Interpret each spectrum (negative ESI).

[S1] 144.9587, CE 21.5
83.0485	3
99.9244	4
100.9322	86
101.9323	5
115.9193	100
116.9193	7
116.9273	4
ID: Reads as inorganic or metal-containing ion. The spectrum may be mixed. Retention 8.7 min.

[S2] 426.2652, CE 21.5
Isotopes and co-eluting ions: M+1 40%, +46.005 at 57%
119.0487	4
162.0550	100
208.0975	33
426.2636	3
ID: Likely formula C26H37NO4 ([M-H]-, ion C26H36NO4-). Retention 1.9 min.

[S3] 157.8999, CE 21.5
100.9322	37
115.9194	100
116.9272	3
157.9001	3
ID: Reads as inorganic or metal-containing ion. Retention 3.5 min.

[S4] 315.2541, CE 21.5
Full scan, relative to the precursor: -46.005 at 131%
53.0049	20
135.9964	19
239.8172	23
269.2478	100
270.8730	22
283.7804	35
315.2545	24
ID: Composition C18H35O4-; not identified further. Retention 7.6 min.

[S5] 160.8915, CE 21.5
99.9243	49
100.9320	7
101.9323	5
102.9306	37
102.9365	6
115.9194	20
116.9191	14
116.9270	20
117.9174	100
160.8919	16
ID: Reads as inorganic or metal-containing ion. The spectrum may be mixed. Retention 8.9 min.

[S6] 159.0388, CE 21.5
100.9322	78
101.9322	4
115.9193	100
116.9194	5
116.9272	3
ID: Reads as inorganic or metal-containing ion. The spectrum may be mixed. Retention 4.3 min.

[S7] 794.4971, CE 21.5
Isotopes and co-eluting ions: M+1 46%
66.9120	7
71.0727	11
71.0774	22
71.0808	14
138.8878	7
277.2173	87	C18H29O2-
279.2331	68	C18H31O2-
320.8223	7
629.2265	9
794.4970	100	C41H74NNaO10P- (precursor)
ID: Best ion formula, uncertain: C41H74NNaO10P-. Another ion of the same compound would help confirm this. Retention 11.2 min.

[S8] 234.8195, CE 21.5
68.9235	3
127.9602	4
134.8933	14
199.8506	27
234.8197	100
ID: Reads as inorganic or metal-containing ion. The spectrum may be mixed. Retention 2.6 min.

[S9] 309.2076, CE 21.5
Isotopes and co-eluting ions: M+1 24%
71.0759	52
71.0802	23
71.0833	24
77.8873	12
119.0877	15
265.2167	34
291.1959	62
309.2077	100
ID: Composition C18H29O4-; not identified further. A better scan would help confirm this. Retention 4.8 min.

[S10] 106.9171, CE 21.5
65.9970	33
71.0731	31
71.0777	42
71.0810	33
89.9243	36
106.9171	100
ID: Reads as inorganic or metal-containing ion. A better scan would help confirm this. Retention 4.5 min.

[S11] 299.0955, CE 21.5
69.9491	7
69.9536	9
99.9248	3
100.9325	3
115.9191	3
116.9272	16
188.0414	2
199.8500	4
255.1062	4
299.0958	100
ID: Unassigned. The spectrum may be mixed. Retention 2.9 min.

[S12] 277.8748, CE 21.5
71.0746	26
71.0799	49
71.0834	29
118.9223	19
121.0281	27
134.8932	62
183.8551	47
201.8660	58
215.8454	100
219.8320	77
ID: Reads as inorganic or metal-containing ion. Retention 2.3 min.

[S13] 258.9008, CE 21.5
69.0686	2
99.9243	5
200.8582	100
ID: Reads as inorganic or metal-containing ion. Retention 2.3 min.

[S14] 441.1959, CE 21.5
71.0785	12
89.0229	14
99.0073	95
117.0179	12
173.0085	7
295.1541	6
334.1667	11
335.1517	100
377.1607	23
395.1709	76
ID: Composition C21H30NO9-; not identified further. The selected precursor is its M+1 isotope peak. The spectrum may be mixed. Retention 1.5 min.

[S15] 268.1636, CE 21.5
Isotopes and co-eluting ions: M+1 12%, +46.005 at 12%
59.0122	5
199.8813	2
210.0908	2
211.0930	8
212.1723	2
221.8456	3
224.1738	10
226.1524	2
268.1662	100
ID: Composition C15H23O4-; not identified further. The selected precursor is its M+1 isotope peak. Retention 1.6 min.

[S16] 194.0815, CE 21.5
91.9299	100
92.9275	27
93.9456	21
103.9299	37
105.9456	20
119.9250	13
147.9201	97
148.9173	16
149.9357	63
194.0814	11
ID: Reads as inorganic or metal-containing ion. The spectrum may be mixed. Retention 5.2 min.

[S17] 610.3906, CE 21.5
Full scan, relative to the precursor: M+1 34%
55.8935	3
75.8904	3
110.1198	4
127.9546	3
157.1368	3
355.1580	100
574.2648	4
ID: Formula candidates: C40H52NO4- 0.56. If right, neutral C40H53NO4, [M-H]-. Retention 6.7 min.

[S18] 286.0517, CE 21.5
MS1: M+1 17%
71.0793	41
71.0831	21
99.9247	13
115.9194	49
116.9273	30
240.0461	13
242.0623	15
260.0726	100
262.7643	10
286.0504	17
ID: Precursor loses CO2 to 242.0623, CH2O2 to 240.0461. Retention 1.6 min.

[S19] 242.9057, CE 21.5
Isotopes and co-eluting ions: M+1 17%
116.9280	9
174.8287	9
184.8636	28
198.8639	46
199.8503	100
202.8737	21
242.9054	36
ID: Reads as inorganic or metal-containing ion. Retention 3.9 min.

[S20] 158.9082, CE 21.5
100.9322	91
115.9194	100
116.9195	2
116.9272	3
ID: Reads as inorganic or metal-containing ion. The spectrum may be mixed. Retention 9.9 min.

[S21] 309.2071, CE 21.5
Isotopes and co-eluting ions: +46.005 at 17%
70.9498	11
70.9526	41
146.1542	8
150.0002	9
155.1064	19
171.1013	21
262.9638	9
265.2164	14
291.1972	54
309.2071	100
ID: Likely formula C18H30O4 ([M-H]-, ion C18H29O4-). Retention 3.1 min.

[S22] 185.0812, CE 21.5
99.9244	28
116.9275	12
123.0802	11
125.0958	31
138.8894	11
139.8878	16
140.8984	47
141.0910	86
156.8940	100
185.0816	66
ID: Precursor loses CO2 to 141.0910. Retention 7.3 min.

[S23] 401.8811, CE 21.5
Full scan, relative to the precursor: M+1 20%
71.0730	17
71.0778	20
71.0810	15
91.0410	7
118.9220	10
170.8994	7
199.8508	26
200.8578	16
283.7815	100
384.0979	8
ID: Reads as inorganic or metal-containing ion. Retention 8.8 min.

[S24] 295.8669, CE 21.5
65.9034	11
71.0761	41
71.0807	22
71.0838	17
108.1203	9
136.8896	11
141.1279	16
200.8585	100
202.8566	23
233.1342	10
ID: Reads as inorganic or metal-containing ion. The spectrum may be mixed. Retention 3.6 min.

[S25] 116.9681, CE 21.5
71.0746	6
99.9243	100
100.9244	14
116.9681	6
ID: Reads as inorganic or metal-containing ion. A better scan would help confirm this. The spectrum may be mixed. Retention 7.2 min.

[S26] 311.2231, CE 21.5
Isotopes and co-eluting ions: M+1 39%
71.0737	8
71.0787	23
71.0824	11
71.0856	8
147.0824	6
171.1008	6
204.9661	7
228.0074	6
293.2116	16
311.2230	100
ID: Best ion formula, uncertain: C18H31O4-. Retention 3.1 min.

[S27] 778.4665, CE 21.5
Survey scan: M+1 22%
170.1363	6
203.1797	6	C15H23-
247.1707	41	C16H23O2-
279.2328	100	C18H31O2-
279.2614	8
340.8071	5
436.4874	6	C30H62N-
463.6772	6
687.0520	6
778.4668	57	C42H69NO10P- (precursor)
ID: Best ion formula, uncertain: C42H69NO10P-. Retention 9.7 min.

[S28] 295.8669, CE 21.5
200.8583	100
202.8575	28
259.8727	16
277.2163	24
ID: Reads as inorganic or metal-containing ion. Retention 2.7 min.

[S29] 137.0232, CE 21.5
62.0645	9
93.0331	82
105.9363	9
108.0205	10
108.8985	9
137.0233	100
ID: Precursor loses CO2 to 93.0331. The spectrum may be mixed. Retention 7.7 min.

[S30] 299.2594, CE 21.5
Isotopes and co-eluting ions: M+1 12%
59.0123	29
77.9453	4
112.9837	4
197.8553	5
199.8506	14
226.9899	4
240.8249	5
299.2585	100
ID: Likely formula C18H36O3 ([M-H]-, ion C18H35O3-). Retention 5.7 min.

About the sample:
Organism or sample type: Solanum lycopersicum
Instrument: Thermo Q Exactive Plus Orbitrap
Method: C30 reversed phase, negative mode
Strain: Moneymaker
Treatment: hypoxia (48 h waterlogging)
Material: roots
Extract: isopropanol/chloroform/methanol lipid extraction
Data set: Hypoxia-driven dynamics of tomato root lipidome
